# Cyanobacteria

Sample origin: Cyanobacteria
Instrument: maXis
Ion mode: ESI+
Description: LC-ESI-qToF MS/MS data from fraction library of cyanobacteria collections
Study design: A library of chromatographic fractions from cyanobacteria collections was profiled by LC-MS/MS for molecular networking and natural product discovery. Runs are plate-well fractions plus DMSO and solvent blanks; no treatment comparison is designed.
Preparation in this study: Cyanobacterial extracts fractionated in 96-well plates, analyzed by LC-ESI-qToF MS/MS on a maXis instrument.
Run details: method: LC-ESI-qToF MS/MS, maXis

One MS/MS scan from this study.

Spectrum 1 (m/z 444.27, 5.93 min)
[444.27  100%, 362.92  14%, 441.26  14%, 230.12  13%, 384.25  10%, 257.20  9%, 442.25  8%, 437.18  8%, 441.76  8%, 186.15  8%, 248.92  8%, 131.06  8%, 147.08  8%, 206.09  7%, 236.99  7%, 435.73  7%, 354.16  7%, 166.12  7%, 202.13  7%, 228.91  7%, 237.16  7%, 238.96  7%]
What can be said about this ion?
Tentative composition C24H39NNaO5+. This ion alone may not settle the call.
